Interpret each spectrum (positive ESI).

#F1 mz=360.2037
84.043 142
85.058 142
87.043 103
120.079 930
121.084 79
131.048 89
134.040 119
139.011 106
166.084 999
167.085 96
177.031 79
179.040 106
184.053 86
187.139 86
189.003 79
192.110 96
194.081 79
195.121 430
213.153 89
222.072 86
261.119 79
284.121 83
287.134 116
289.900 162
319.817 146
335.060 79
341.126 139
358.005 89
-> By mass alone: 139.011 C5H3N2O3+, 87.043 C4H7O2+. RT = 0.7 min

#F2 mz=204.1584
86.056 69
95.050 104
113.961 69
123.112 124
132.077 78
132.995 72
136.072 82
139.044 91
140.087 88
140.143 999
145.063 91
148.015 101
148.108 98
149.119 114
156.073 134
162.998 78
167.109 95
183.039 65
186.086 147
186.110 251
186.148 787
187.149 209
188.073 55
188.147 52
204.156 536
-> Best ion formula, uncertain: C10H22NO3+. RT = 1.9 min.
Peak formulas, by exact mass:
140.143 C9H18N+
186.148 C10H20NO2+
204.156 C10H22NO3+ precursor

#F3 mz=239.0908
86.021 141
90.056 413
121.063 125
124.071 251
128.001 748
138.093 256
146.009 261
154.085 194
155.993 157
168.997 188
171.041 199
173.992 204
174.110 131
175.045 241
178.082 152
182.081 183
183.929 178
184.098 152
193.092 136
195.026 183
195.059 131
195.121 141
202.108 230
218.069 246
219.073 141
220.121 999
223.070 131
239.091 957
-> By mass alone: 90.056 C3H8NO2+. RT = 0.8 min

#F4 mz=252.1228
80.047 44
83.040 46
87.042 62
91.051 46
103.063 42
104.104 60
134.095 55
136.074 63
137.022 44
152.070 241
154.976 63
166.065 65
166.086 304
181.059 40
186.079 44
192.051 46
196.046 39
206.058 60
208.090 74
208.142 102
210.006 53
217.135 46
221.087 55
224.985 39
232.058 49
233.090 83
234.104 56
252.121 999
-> Likely formula C13H17NO4 ([M+H]+, ion C13H18NO4+). RT = 0.7 min

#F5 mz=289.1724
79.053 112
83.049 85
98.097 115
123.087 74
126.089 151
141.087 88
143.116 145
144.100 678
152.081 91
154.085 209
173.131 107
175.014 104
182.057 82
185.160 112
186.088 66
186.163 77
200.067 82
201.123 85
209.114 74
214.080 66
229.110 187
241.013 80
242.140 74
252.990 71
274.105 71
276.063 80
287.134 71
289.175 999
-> By mass alone: 173.131 C13H17+, 98.097 C6H12N+. RT = 1.0 min

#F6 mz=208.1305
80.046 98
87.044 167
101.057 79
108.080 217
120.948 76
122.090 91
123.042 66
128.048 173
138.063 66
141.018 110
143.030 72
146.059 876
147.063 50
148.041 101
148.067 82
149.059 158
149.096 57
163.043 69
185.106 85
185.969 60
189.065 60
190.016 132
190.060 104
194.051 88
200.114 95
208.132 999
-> By mass alone: 108.080 C7H10N+, 87.044 C4H7O2+. RT = 1.0 min

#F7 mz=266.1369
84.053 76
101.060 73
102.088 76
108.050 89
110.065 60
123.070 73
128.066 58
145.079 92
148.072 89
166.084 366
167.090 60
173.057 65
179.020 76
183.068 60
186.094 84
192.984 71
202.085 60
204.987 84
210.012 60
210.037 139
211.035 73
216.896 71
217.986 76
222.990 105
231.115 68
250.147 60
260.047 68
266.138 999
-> Best ion formula, uncertain: C14H20NO4+. A better scan would help confirm this. RT = 1.0 min

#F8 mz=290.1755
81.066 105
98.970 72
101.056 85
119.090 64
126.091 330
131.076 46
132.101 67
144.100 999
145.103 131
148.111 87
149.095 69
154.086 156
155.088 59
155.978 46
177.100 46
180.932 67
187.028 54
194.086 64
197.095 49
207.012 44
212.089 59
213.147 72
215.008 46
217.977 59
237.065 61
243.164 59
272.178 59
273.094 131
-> Best ion formula, uncertain: C17H24NO3+. RT = 1.3 min.
Peak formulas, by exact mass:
126.091 C7H12NO+
132.101 C6H14NO2+
144.100 C7H14NO2+
148.111 C10H14N+
149.095 C10H13O+
154.086 C8H12NO2+
197.095 C14H13O+
213.147 C12H21O3+

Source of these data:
Species: Homo sapiens
Mass spectrometer: maXis impact HD
Study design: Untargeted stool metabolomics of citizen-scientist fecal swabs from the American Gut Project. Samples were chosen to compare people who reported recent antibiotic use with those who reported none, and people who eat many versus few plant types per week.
Extract: 90% ethanol-water
Method: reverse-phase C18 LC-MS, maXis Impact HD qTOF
Material: stool (fecal swab)
Project: American Gut Phase 1 - Metabolomics
MassIVE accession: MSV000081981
